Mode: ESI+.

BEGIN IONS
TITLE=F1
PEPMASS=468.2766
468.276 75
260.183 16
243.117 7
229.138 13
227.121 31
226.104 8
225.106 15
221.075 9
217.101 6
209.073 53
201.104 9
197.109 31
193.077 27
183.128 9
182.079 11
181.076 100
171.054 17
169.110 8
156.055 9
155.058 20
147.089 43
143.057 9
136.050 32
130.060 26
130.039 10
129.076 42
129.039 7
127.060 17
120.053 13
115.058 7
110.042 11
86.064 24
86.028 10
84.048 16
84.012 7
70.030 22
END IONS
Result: Low-mass fragments fit 156.055 C9H6N3+, 136.050 C6H6N3O+. No confident formula. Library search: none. It comes off at 119 s.

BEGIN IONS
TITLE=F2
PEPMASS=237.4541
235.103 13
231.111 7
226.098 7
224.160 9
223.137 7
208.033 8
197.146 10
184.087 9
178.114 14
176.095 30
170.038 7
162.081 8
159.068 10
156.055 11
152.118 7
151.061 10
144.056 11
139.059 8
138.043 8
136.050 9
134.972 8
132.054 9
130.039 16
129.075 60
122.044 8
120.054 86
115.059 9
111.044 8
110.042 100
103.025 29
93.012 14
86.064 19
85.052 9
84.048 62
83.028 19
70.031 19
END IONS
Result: No confident formula. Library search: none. It comes off at 151 s.

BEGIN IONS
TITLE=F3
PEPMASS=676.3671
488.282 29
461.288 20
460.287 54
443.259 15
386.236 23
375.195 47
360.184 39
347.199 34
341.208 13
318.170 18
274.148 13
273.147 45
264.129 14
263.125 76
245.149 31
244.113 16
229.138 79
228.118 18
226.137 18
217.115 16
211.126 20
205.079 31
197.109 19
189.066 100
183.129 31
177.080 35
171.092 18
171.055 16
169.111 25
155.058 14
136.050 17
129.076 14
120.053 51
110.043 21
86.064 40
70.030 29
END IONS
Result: Low-mass fragments fit 171.092 C11H11N2+, 136.050 C6H6N3O+. No confident formula. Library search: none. It comes off at 209 s.

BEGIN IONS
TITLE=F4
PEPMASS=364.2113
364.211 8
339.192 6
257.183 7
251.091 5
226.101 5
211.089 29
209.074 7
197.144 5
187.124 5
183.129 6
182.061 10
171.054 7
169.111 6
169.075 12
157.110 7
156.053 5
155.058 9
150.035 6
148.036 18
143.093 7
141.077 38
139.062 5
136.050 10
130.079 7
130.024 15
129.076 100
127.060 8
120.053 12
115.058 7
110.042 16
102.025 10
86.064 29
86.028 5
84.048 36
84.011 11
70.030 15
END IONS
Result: Low-mass fragments fit 143.093 C5H11N4O+, 141.077 C5H9N4O+. No confident formula. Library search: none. It comes off at 137 s.

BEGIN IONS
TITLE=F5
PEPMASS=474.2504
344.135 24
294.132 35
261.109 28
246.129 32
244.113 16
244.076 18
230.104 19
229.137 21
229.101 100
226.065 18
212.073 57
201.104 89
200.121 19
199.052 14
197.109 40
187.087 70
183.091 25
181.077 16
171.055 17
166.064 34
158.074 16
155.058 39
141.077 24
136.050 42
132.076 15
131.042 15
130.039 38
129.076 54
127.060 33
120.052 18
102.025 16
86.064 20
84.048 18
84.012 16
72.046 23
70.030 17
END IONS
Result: Low-mass fragments fit 141.077 C5H9N4O+, 136.050 C6H6N3O+. No confident formula. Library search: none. It comes off at 104 s.

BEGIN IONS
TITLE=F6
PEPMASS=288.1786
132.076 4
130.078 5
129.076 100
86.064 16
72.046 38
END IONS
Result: Likely magnesium adduct ion: MgC13H28O5+. Confidence 0.64. It comes off at 127 s.

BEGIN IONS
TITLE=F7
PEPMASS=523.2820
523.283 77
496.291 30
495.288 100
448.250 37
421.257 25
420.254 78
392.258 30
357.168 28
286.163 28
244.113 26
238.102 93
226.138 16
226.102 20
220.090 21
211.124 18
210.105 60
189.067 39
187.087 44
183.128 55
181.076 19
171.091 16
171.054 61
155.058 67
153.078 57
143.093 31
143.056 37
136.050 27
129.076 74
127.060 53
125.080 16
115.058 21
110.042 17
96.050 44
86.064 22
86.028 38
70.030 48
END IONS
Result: Neutral losses: C2H5NO2 to 448.250. Low-mass fragments fit 143.093 C5H11N4O+. No confident formula. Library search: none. It comes off at 137 s.

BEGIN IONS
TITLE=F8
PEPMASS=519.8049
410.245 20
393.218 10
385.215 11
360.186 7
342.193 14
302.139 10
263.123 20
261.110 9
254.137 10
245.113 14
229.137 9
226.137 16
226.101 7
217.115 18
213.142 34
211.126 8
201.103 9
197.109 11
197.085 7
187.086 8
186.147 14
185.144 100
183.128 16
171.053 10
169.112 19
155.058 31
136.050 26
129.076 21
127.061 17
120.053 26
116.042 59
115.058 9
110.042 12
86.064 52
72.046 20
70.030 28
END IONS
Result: No confident formula. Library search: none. It comes off at 184 s.

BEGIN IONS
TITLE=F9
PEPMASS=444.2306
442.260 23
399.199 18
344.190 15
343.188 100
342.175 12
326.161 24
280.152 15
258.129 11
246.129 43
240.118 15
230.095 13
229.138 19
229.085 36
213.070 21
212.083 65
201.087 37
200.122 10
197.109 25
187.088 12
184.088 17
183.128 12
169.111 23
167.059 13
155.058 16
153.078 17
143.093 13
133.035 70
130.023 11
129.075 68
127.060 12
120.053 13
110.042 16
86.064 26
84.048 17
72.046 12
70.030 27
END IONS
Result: Low-mass fragments fit 143.093 C5H11N4O+. No confident formula. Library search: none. It comes off at 156 s.

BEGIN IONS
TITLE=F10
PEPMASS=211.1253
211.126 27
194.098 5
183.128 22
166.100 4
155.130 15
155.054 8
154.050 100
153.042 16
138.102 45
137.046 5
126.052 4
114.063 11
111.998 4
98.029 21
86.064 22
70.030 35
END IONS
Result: No confident formula. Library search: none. It comes off at 158 s.

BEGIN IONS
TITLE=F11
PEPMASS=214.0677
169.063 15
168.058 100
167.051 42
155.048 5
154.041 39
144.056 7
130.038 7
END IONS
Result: Likely calcium adduct ion: CaC12H14O+. Confidence 0.53. It comes off at 103 s.

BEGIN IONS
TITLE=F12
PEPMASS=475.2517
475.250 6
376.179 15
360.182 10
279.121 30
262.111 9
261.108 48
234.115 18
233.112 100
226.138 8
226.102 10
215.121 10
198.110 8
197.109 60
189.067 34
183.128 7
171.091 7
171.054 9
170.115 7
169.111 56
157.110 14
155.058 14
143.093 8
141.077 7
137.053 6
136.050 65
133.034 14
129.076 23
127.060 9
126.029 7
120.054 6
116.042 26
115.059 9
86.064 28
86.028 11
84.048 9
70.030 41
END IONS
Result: Low-mass fragments fit 143.093 C5H11N4O+, 141.077 C5H9N4O+, 136.050 C6H6N3O+. No confident formula. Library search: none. It comes off at 154 s.

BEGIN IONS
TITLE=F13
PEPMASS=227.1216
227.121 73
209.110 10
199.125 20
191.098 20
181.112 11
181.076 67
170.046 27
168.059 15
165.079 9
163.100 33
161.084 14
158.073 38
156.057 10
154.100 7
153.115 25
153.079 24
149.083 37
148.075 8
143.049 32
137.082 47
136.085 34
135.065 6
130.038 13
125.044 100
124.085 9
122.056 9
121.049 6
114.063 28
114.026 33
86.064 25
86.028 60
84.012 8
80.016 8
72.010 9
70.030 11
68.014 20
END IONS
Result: Neutral losses: H2O to 209.110. Low-mass fragments fit 135.065 C5H11O4+. No confident formula. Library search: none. It comes off at 133 s.

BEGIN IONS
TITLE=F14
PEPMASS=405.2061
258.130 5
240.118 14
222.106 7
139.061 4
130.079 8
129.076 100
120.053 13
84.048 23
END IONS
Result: Likely magnesium adduct ion: MgC14H34N2O8Na+. Confidence 0.58. It comes off at 126 s.

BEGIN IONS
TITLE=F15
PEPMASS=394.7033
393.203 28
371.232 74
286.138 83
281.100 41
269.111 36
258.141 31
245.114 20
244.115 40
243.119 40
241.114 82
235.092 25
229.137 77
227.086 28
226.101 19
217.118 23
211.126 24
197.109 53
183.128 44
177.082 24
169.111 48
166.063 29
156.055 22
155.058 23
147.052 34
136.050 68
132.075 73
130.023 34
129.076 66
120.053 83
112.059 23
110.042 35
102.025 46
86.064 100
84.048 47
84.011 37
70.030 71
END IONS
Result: Low-mass fragments fit 136.050 C6H6N3O+. No confident formula. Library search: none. It comes off at 157 s.

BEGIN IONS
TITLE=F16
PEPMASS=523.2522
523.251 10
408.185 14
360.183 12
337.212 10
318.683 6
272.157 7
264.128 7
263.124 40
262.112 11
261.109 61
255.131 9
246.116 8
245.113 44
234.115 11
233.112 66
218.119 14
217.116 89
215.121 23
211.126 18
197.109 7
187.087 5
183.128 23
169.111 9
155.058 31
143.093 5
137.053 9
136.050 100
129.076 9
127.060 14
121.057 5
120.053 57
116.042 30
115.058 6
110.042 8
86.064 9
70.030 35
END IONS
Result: Low-mass fragments fit 143.093 C5H11N4O+, 136.050 C6H6N3O+. No confident formula. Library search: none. It comes off at 179 s.

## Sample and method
Organism or sample type: Propionibacterium sp.
Acquired on: impact HD
Medium: TSB
Material: culture extract of skin isolate
Extract: SPE HLB, 100% MeOH elution
Setting: human skin isolate
Study: Human Skin Microbiome Isolates
